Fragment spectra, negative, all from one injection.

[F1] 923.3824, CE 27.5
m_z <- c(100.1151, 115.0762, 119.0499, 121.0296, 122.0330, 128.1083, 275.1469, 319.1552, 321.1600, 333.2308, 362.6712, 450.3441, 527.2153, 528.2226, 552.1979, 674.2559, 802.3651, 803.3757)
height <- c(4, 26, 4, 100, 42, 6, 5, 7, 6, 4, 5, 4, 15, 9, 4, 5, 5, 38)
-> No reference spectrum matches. Formula: undetermined. Small ions: 128.1083 C7H14NO-, 115.0762 C6H11O2-.

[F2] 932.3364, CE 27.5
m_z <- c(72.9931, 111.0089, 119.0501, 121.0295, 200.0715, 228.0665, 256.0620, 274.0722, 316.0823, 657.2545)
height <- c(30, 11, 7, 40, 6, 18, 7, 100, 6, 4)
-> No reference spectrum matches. Formula: undetermined. Small ions: 111.0089 C5H3O3-, 72.9931 C2HO3-.

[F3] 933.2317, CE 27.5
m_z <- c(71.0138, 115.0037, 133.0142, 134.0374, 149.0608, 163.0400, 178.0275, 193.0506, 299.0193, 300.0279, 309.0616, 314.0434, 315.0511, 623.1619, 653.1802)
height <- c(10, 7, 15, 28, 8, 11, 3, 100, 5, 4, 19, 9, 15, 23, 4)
annotation <- c("C3H3O2-", "C4H3O4-", "C4H5O5-", "C8H6O2-•", "C9H9O2-", "C9H7O3-", NA, "C10H9O4-", NA, NA, "C14H13O8-", NA, "C16H11O7-", "C28H31O16-", NA)
-> Ion formula probably C42H45O24-.

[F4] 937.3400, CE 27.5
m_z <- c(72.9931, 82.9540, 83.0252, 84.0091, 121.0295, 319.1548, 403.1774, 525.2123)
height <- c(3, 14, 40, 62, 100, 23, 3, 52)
annotation <- c(NA, NA, "C3H3N2O-", "C3H2NO2-", "C7H5O2-", "C18H23O5-", NA, "C29H33O9-")
-> [M-H]- of C50H54N2O16, probably CC(=O)OC12COC1CC(O)C1(C)C(=O)C(OC(=O)NC3CCOC3=O)C3=C(C)C(OC(=O)C(O)C(NC(=O)c4ccccc4)c4ccccc4)CC(O)(C(OC(=O)c4ccccc4)C21)C3(C)C. Likely class: Prenol lipids.
Possible structures for C50H54N2O16 [M-H]- (probability): CC(=O)OC12COC1CC(O)C1(C)C(=O)C(OC(=O)NC3CCOC3=O)C3=C(C)C(OC(=O)C(O)C(NC(=O)c4ccccc4)c4ccccc4)CC(O)(C(OC(=O)c4ccccc4)C21)C3(C)C, p=0.70; none of these, p=0.30

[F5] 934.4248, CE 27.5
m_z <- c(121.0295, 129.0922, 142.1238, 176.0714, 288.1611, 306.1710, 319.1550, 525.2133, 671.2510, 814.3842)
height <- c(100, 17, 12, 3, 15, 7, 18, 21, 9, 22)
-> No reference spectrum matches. Formula: undetermined. Small ions: 142.1238 C8H16NO-, 129.0922 C7H13O2-.

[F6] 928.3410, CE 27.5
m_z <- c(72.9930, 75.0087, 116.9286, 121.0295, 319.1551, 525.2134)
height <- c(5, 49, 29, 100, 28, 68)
annotation <- c("C2HO3-", "C2H3O3-", NA, "C7H5O2-", "C18H23O5-", "C29H33O9-")
-> [M+HCOO]- of C48H53NO15; a weak lead is COc1ccc(C(=O)NC(c2ccccc2)C(O)C(=O)OC2CC3(O)C(OC(=O)c4ccccc4)C4C5(OC(C)=O)COC5CC(O)C4(C)C(=O)C(OC(C)=O)C(=C2C)C3(C)C)cc1 or something close to it. Likely class: Prenol lipids.
Possible structures for C48H53NO15 [M+HCOO]- (probability): CC(=O)OC1C(=O)C2(C)C(O)CC3OCC3(OC(C)=O)C2C(OC(=O)c2ccccc2)C2(O)CC(OC(=O)C(O)C(NC(=O)OCc3ccccc3)c3ccccc3)C(C)=C1C2(C)C, p=0.17; COc1ccc(C(NC(=O)c2ccccc2)C(O)C(=O)OC2CC3(O)C(OC(=O)c4ccccc4)C4C5(OC(C)=O)COC5CC(O)C4(C)C(=O)C(OC(C)=O)C(=C2C)C3(C)C)cc1, p=0.06; COc1ccc(C(=O)NC(c2ccccc2)C(O)C(=O)OC2CC3(O)C(OC(=O)c4ccccc4)C4C5(OC(C)=O)COC5CC(O)C4(C)C(=O)C(OC(C)=O)C(=C2C)C3(C)C)cc1, p=0.04; none of these, p=0.73

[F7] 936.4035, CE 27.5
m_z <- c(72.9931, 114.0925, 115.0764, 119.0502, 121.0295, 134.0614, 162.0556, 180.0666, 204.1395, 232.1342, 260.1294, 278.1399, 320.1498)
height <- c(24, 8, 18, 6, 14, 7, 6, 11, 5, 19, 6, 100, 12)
annotation <- c("C2HO3-", "C6H12NO-", "C6H11O2-", "C8H7O-", "C7H5O2-", "C8H8NO-", "C9H8NO2-", "C9H10NO3-", "C13H18NO-", "C14H18NO2-", "C15H18NO3-", "C15H20NO4-", "C17H22NO5-")
-> [M-H]- of C49H63NO17; a weak lead is 7-Xylosyl-10-deacetyltaxol C, CCCCCC(=O)NC(c1ccccc1)C(O)C(=O)OC1CC2(O)C(OC(=O)c3ccccc3)C3C4(OC(C)=O)COC4CC(OC4OCC(O)C(O)C4O)C3(C)C(=O)C(O)C(=C1C)C2(C)C or something close to it. Likely class: Prenol lipids.
Possible structures for C49H63NO17 [M-H]- (probability): 7-Xylosyl-10-deacetyltaxol C, CCCCCC(=O)NC(c1ccccc1)C(O)C(=O)OC1CC2(O)C(OC(=O)c3ccccc3)C3C4(OC(C)=O)COC4CC(OC4OCC(O)C(O)C4O)C3(C)C(=O)C(O)C(=C1C)C2(C)C, p=0.35; none of these, p=0.65

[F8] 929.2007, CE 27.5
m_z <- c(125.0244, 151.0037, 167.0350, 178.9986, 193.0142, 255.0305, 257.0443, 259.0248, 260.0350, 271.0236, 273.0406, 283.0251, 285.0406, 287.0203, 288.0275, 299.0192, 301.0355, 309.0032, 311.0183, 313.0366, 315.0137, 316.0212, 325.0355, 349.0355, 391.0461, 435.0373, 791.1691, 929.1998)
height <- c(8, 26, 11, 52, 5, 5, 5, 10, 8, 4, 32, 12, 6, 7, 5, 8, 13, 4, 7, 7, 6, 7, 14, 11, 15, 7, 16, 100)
annotation <- c("C6H5O3-", NA, "C8H7O4-", NA, "C9H5O5-", NA, NA, "C13H7O6-", NA, NA, "C14H9O6-", NA, "C15H9O6-", NA, NA, NA, "C15H9O7-", NA, NA, "C16H9O7-", NA, NA, "C17H9O7-", NA, "C21H11O8-", NA, "C35H35O21-", "C42H41O24- (precursor)")
-> Ion formula probably C42H41O24-.

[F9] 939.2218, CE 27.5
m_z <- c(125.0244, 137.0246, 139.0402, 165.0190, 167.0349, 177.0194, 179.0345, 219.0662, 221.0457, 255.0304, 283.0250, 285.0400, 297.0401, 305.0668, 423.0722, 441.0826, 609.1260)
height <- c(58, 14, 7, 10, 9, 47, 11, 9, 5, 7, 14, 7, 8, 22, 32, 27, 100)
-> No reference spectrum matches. Formula: undetermined. Small ions: 165.0190 C8H5O4-, 139.0402 C7H7O3-, 125.0244 C6H5O3-.

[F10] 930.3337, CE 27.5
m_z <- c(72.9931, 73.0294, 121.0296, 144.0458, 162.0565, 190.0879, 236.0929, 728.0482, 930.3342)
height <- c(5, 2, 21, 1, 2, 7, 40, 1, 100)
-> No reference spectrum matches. Formula: undetermined. Small ions: 73.0294 C3H5O2-, 72.9931 C2HO3-.

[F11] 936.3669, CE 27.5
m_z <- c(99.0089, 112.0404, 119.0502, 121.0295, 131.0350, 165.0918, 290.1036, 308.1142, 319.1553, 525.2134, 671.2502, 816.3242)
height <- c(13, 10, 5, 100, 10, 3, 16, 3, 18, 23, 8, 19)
annotation <- c("C4H3O3-", "C5H6NO2-", "C8H7O-", "C7H5O2-", "C5H7O4-", NA, "C15H16NO5-", NA, "C18H23O5-", "C29H33O9-", "C38H39O11-", "C44H50NO14-")
-> Likely formula C47H57NO16 ([M+HCOO]-, ion C48H58NO18-). Likely class: Prenol lipids.

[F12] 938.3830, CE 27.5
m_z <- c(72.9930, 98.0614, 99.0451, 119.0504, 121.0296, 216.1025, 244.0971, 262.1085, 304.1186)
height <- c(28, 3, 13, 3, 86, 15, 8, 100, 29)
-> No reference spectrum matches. Formula: undetermined. Small ions: 99.0451 C5H7O2-, 72.9930 C2HO3-.

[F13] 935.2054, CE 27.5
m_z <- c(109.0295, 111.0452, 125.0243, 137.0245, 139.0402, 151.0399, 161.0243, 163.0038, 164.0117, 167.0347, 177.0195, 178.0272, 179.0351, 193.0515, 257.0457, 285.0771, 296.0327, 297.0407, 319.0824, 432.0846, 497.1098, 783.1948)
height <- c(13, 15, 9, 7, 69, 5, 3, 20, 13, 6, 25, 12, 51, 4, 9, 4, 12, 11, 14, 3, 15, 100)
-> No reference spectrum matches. Formula: undetermined. Small ions: 139.0402 C7H7O3-, 125.0243 C6H5O3-, 111.0452 C6H7O2-, 109.0295 C6H5O2-.

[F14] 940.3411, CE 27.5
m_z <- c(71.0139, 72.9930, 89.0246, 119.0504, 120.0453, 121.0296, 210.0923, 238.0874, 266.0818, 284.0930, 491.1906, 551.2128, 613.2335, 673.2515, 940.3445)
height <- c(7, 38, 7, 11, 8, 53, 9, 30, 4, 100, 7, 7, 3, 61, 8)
annotation <- c("C3H3O2-", "C2HO3-", "C3H5O3-", "C8H7O-", "C7H6NO-", "C7H5O2-", "C14H12NO-", "C15H12NO2-", NA, "C16H14NO4-", NA, "C27H35O12-", NA, "C34H41O14-", "C50H54NO17- (precursor)")
-> Ion formula probably C50H54NO17-.
Possible structures (probability): CC(=O)OC1C(=O)C2(C)C(OC(C)=O)CC3OCC3(OC(C)=O)C2C(OC(=O)c2ccccc2)C2(O)CC(OC(=O)C(O)C(NC(=O)c3ccccc3)c3ccccc3)C(C)=C1C2(C)C as [M+HCOO]-, p=0.30; CC(=O)OC12COC1CC(OC1OCC(O)C(O)C1O)C1(C)C(=O)C(=O)C3=C(C)C(OC(=O)C(O)C(NC(=O)c4ccccc4)c4ccccc4)CC(O)(C(OC(=O)c4ccccc4)C21)C3(C)C as [M-H]- (in silico), p=0.03; none of these, p=0.67

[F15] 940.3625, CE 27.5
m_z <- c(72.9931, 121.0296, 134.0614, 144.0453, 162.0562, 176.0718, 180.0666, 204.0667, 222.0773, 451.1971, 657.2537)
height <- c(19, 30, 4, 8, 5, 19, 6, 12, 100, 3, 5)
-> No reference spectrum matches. Formula: undetermined. Small ions: 144.0453 C9H6NO-, 72.9931 C2HO3-.

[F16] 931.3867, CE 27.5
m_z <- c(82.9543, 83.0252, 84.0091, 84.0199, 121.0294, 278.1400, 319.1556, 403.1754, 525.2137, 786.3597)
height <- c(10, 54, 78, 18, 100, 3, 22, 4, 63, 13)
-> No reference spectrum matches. Formula: undetermined. Small ions: 84.0091 C3H2NO2-, 83.0252 C3H3N2O-.

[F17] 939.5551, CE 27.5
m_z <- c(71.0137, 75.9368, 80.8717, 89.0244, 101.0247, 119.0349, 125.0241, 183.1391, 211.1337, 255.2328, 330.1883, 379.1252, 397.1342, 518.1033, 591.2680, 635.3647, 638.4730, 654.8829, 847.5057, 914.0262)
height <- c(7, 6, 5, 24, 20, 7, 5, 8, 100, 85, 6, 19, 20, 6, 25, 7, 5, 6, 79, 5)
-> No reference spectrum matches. Formula: undetermined. Small ions: 125.0241 C6H5O3-, 119.0349 C4H7O4-, 101.0247 C4H5O3-, 89.0244 C3H5O3-, 71.0137 C3H3O2-. Often a marker: 89.0244 (lactate); isomers are possible.

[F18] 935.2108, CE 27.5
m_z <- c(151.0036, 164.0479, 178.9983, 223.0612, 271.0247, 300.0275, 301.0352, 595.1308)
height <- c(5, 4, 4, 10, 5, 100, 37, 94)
annotation <- c(NA, NA, NA, "C11H11O5-", NA, "C15H8O7-•", "C15H9O7-", "C26H27O16-")
-> Ion formula probably C41H43O25-.

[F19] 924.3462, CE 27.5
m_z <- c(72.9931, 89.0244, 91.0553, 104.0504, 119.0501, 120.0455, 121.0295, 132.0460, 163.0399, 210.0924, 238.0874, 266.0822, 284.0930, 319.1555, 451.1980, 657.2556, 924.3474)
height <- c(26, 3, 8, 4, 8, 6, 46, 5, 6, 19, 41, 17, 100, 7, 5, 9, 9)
annotation <- c("C2HO3-", NA, "C7H7-", NA, "C8H7O-", "C7H6NO-", "C7H5O2-", "C8H6NO-", "C9H7O3-", "C14H12NO-", "C15H12NO2-", "C16H12NO3-", "C16H14NO4-", "C18H23O5-", "C23H31O9-", "C34H41O13-", "C50H54NO16- (precursor)")
-> [M-H]- of C50H55NO16; a weak lead is CCOC(=O)OC1CC2OCC2(OC(C)=O)C2C(OC(=O)c3ccccc3)C3(O)CC(OC(=O)C(O)C(NC(=O)c4ccccc4)c4ccccc4)C(C)=C(C(OC(C)=O)C(=O)C12C)C3(C)C or something close to it. Likely class: Prenol lipids.
Possible structures for C50H55NO16 [M-H]- (probability): COCC(=O)OC1CC2OCC2(OC(C)=O)C2C(OC(=O)c3ccccc3)C3(O)CC(OC(=O)C(O)C(NC(=O)c4ccccc4)c4ccccc4)C(C)=C(C(OC(C)=O)C(=O)C12C)C3(C)C, p=0.17; CC(=O)OC12COC1CC(OC(=O)CCCC(=O)O)C1(C)C(=O)C(O)C3=C(C)C(OC(=O)C(O)C(NC(=O)c4ccccc4)c4ccccc4)CC(O)(C(OC(=O)c4ccccc4)C21)C3(C)C, p=0.11; CCOC(=O)OC1CC2OCC2(OC(C)=O)C2C(OC(=O)c3ccccc3)C3(O)CC(OC(=O)C(O)C(NC(=O)c4ccccc4)c4ccccc4)C(C)=C(C(OC(C)=O)C(=O)C12C)C3(C)C, p=0.04; none of these, p=0.68

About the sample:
Organism listed for the study: Taxus wallichiana var. chinensis
Instrument: Q Exactive
Project: Reference metabolome of Taxus wallichiana var. chinensis, several tissues, redundant spectra removed
